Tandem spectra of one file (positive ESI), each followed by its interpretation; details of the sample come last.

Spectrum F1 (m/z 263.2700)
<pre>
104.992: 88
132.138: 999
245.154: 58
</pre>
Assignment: Tentative composition C14H35N2O2+. Observed at 14.0 min.
Peaks:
132.138 = C7H18NO+

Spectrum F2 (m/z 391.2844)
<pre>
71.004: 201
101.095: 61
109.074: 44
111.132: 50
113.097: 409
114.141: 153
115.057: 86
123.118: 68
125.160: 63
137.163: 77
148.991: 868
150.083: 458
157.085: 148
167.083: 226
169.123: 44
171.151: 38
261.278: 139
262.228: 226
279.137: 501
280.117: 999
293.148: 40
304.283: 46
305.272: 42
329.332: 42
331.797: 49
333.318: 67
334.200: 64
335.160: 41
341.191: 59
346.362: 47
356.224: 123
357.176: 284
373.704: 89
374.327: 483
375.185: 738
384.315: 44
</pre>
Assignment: Tentative composition C24H39O4+. Much of the strong signal is not assigned to this ion. Observed at 13.9 min.

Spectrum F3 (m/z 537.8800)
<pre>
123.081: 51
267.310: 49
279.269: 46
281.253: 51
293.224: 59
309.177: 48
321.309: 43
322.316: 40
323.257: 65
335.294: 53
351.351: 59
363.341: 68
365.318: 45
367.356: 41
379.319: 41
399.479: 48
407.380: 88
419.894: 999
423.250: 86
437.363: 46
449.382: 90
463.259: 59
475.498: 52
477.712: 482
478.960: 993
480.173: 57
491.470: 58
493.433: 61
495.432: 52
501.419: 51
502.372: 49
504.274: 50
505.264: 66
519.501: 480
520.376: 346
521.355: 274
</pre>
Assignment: Reads as inorganic or metal-containing ion. This scan alone may not settle the call. Observed at 14.0 min.

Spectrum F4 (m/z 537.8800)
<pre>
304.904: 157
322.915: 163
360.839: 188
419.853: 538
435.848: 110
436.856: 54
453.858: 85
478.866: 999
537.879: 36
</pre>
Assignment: Reads as inorganic or metal-containing ion. Observed at 14.0 min.

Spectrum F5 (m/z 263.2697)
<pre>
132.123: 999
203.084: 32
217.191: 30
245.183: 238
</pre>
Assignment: Tentative composition C14H35N2O2+. This scan alone may not settle the call. Much of the strong signal is not assigned to this ion. Observed at 13.8 min.

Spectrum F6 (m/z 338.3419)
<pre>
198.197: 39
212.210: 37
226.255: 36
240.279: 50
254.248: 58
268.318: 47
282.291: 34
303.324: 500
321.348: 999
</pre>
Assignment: Tentative composition C22H44NO+. This scan alone may not settle the call. Much of the strong signal is not assigned to this ion. Observed at 14.0 min.

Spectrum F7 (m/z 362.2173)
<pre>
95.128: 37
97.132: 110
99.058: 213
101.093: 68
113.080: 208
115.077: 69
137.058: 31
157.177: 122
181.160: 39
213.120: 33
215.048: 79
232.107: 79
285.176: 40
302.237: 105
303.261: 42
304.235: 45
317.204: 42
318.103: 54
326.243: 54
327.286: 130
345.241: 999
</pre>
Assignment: Ion formula C17H32NO7+; adduct and structure open. This scan alone may not settle the call. Observed at 14.0 min.

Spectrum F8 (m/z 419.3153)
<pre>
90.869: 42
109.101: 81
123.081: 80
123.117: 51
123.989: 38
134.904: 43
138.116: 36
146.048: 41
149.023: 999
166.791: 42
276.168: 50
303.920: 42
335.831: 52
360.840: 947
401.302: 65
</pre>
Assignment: C26H43O4+; most likely C26H42O4 as [M+H]+. No structure assigned. Observed at 13.9 min.
Peaks:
149.023 = C8H5O3+
123.117 = C9H15+
123.081 = C8H11O+
109.101 = C8H13+
Chance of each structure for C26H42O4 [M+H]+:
Diisononyl phthalate, CC(C)CCCCCCOC(=O)c1ccccc1C(=O)OCCCCCCC(C)C, p=0.30
Octyl decyl phthalate, CCCCCCCCCCOC(=O)c1ccccc1C(=O)OCCCCCCCC, p=0.04
something else, p=0.66

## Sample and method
Organism or sample type: Homo sapiens
MS platform: LTQ Velos ETD
Method: LC-MS/MS lipidomics, positive mode
Material: blood plasma
Clinical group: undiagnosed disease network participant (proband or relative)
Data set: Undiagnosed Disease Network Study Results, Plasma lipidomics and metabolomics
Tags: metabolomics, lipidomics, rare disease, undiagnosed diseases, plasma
